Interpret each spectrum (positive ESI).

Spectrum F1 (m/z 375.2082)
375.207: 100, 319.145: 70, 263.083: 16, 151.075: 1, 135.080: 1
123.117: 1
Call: Mass differences fit C4H8 to 319.145. Formula candidates: C24H27N2O2+ 0.13. Eluted at 2636 s.

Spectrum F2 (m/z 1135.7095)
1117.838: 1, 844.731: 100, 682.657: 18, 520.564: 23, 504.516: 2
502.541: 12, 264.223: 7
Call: Likely formula C57H104N2O21 ([M+H-H2O]+, ion C57H103N2O20+). This scan alone may not settle the call. Estimated probability 0.75. Eluted at 2650 s.
Chance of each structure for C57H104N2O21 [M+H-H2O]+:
- 21% GM3 d18:1/16:0, CCCCCCCCCCCCCC=CC(O)C(COC1OC(CO)C(OC2OC(CO)C(O)C(OC3(C(=O)O)CC(O)C(NC(C)=O)C(C(O)C(O)CO)O3)C2O)C(O)C1O)NC(=O)CCCCCCCCCCCCCCC
- 79% not listed

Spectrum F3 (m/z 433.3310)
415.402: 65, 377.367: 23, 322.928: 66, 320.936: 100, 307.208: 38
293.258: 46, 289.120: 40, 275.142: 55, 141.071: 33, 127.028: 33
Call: Best ion formula, uncertain: C27H45O4+. This scan alone may not settle the call. Much of the strong signal is not assigned to this ion. Eluted at 2651 s.

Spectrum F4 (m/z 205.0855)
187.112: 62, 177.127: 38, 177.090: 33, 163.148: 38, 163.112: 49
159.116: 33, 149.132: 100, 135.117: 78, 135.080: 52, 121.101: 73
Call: Ion formula C12H13O3+; adduct and structure open. Eluted at 2657 s.

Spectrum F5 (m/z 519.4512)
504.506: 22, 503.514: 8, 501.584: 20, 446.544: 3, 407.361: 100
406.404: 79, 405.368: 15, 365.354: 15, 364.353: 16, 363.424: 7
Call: Formula candidates: C32H59N2O3+ 0.23. Eluted at 2659 s.

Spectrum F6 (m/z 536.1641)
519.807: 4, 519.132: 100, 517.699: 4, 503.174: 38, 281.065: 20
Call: Likely siloxane background ion. This scan alone may not settle the call. Estimated probability 0.93. Eluted at 2664 s.

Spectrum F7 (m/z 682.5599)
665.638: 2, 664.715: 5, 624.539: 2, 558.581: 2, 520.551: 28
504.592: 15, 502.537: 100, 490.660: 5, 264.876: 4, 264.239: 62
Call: Likely inorganic or metal-containing ion. Estimated probability 0.80. Eluted at 2669 s.

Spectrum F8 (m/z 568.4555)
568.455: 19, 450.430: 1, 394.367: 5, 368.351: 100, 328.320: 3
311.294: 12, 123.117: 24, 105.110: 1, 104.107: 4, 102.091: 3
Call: Likely formula C33H61NO6 ([M+H]+, ion C33H62NO6+). Estimated probability 0.82. Eluted at 2672 s.
Chance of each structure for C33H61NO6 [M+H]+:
- 21% CCCCCCCCCCCCCCCCCC(=O)OCCN1C(C)(C)CC(OC(=O)CCC(=O)O)CC1(C)C (in silico)
- 79% not listed
Assigned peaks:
- 568.455: C33H62NO6+ (precursor)
- 394.367: C25H48NO2+
- 368.351: C23H46NO2+
- 311.294: C20H39O2+
- 123.117: C9H15+
- 104.107: C5H14NO+

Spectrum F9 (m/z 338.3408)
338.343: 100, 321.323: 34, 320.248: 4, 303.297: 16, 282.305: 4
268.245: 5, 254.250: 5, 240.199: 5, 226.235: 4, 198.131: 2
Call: Best ion formula, uncertain: C22H44NO+. This ion alone may not settle the call. Eluted at 2681 s.

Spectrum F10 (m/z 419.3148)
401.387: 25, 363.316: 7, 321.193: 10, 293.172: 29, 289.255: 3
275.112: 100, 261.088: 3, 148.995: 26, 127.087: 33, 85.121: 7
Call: Ion formula C26H43O4+; adduct and structure open. This scan alone may not settle the call. Much of the strong signal is not assigned to this ion. Eluted at 2683 s.

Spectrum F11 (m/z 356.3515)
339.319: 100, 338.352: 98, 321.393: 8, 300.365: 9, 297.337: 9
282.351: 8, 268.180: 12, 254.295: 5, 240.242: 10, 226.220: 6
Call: Best ion formula, uncertain: C22H46NO2+. This scan alone may not settle the call. Eluted at 2684 s.

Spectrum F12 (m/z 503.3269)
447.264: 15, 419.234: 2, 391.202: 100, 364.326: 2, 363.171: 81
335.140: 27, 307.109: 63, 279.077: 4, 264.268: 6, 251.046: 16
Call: Tentatively bis(2,4-ditert-butylphenyl) ethyl phosphate, CCOP(=O)(Oc1ccc(C(C)(C)C)cc1C(C)(C)C)Oc1ccc(C(C)(C)C)cc1C(C)(C)C or a related isomer (C30H47O4P, [M+H]+). Likely class: Organic phosphoric acids and derivatives. Estimated probability 0.51. Eluted at 2684 s.
Chance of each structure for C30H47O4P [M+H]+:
- 38% bis(2,4-ditert-butylphenyl) ethyl phosphate, CCOP(=O)(Oc1ccc(C(C)(C)C)cc1C(C)(C)C)Oc1ccc(C(C)(C)C)cc1C(C)(C)C
- 62% not listed
Assigned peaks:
- 447.264: C26H40O4P+ (C4H8 lost)
- 391.202: C22H32O4P+
- 363.171: C20H28O4P+
- 335.140: C18H24O4P+
- 307.109: C16H20O4P+
- 251.046: C12H12O4P+

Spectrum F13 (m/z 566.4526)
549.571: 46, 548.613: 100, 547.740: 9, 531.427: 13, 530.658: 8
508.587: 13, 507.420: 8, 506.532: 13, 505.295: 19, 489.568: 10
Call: Ion formula C30H65NO6P+; adduct and structure open. This scan alone may not settle the call. Eluted at 2686 s.

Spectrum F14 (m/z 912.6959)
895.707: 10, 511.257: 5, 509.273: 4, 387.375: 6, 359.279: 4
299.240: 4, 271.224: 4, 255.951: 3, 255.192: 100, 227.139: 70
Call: Best ion formula, uncertain: C48H98NO14+. This scan alone may not settle the call. Much of the strong signal is not assigned to this ion. Eluted at 2695 s.

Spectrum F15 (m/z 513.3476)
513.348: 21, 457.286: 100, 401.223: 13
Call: Best ion formula, uncertain: C32H50O3P+. Estimated probability 0.72. Eluted at 2697 s.
Chance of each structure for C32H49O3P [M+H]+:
- 12% CC(C)COp1oc2c(C(C)(C)C)cc(C(C)(C)C)cc2c2cc(C(C)(C)C)cc(C(C)(C)C)c2o1
- 8% CCCCOp1oc2c(C(C)(C)C)cc(C(C)(C)C)cc2c2cc(C(C)(C)C)cc(C(C)(C)C)c2o1 (in silico)
- 4% CC(C)COp1oc2c(CC(C)C)cc(CC(C)C)cc2c2cc(CC(C)C)cc(CC(C)C)c2o1
- 76% not listed
Assigned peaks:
- 513.348: C32H50O3P+ (precursor)
- 457.286: C28H42O3P+ (C4H8 lost)
- 401.223: C24H34O3P+

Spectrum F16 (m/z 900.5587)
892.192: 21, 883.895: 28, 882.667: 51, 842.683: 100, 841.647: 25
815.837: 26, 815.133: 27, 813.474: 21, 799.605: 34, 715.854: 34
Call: Best ion formula, uncertain: C47H83NO13P+. This ion alone may not settle the call. Much of the strong signal is not assigned to this ion. Eluted at 2701 s.

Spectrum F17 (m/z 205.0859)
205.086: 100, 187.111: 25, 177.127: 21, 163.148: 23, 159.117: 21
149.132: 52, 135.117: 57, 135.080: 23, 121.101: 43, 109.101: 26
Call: Ion formula C12H13O3+; adduct and structure open. Eluted at 2720 s.

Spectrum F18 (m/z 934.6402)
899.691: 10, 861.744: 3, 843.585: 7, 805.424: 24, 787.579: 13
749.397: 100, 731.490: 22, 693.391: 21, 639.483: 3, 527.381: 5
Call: Best ion formula, uncertain: C56H88NO10+. This scan alone may not settle the call. Much of the strong signal is not assigned to this ion. Eluted at 2725 s.

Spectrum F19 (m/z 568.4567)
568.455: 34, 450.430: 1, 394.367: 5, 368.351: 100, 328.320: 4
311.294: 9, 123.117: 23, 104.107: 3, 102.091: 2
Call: Likely formula C33H61NO6 ([M+H]+, ion C33H62NO6+). Estimated probability 0.82. Eluted at 2736 s.
Chance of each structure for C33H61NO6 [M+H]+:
- 21% CCCCCCCCCCCCCCCCCC(=O)OCCN1C(C)(C)CC(OC(=O)CCC(=O)O)CC1(C)C (in silico)
- 79% not listed
Assigned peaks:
- 568.455: C33H62NO6+ (precursor)
- 394.367: C25H48NO2+
- 368.351: C23H46NO2+
- 328.320: C20H42NO2+
- 311.294: C20H39O2+
- 123.117: C9H15+

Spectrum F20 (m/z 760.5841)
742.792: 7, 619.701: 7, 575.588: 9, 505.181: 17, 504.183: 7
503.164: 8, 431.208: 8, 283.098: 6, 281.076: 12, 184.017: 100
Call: Tentatively the lipid PC 34:1 (C42H83NO8P, [M]+). Estimated probability 0.58. Eluted at 2741 s.
Assigned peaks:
- 281.076: C10H18O7P+
- 184.017: C7H7NO3P+

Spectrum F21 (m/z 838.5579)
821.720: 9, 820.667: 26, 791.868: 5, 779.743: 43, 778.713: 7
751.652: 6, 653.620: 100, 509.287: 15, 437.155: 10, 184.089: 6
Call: Ion formula C46H81NO10P+; adduct and structure open. This scan alone may not settle the call. Estimated probability 0.94. Eluted at 2746 s.
Assigned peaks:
- 653.620: C45H81O2+
- 509.287: C24H46O9P+

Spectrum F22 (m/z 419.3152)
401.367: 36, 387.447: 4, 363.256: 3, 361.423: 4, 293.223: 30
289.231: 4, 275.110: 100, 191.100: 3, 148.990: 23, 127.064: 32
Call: Best ion formula, uncertain: C26H43O4+. This scan alone may not settle the call. Much of the strong signal is not assigned to this ion. Eluted at 2749 s.

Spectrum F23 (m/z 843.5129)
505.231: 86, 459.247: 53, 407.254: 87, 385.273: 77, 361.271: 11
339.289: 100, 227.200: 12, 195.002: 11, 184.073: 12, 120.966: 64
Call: Best ion formula, uncertain: C46H77NaO10P+. Eluted at 2749 s.
Assigned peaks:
- 227.200: C14H27O2+
- 195.002: C3H9NaO6P+

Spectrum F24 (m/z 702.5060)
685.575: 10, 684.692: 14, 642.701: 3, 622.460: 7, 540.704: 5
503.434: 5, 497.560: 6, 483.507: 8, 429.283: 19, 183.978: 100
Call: Formula candidates: C38H73NO8P+ 0.15. Eluted at 2753 s.

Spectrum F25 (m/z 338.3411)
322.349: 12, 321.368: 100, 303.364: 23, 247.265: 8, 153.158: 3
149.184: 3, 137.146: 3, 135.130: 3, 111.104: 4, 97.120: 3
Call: Ion formula C22H44NO+; adduct and structure open. This scan alone may not settle the call. Much of the strong signal is not assigned to this ion. Eluted at 2762 s.

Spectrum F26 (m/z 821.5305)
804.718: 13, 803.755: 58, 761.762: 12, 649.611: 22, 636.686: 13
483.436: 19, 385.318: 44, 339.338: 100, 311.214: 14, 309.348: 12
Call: Ion formula C46H78O10P+; adduct and structure open. This scan alone may not settle the call. Much of the strong signal is not assigned to this ion. Eluted at 2775 s.

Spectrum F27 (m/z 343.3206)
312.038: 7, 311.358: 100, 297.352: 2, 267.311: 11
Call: Best ion formula, uncertain: C21H43O3+. Much of the strong signal is not assigned to this ion. Eluted at 2783 s.

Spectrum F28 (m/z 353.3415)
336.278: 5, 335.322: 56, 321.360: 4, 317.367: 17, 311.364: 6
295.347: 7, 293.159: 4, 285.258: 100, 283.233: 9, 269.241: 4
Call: Ion formula C23H45O2+; adduct and structure open. This scan alone may not settle the call. Eluted at 2785 s.

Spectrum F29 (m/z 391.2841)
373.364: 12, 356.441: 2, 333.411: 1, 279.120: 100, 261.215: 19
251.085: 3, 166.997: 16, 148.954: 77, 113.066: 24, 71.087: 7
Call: Best ion formula, uncertain: C24H39O4+. This scan alone may not settle the call. Much of the strong signal is not assigned to this ion. Eluted at 2787 s.

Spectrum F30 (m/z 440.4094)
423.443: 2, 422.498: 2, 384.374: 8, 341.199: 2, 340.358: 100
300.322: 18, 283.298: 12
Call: Best ion formula, uncertain: C27H54NO3+. Estimated probability 0.73. Eluted at 2788 s.
Assigned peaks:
- 340.358: C22H46NO+
- 283.298: C19H39O+

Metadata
Organism or sample type: Homo sapiens
Acquired on: LTQ Orbitrap Velos
Study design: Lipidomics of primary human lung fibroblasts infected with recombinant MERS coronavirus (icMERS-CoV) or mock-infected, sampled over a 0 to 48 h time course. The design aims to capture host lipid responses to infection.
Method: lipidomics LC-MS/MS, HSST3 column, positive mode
Time: 24 h
Material: primary lung fibroblasts
Treatment: mock infection (control)
Data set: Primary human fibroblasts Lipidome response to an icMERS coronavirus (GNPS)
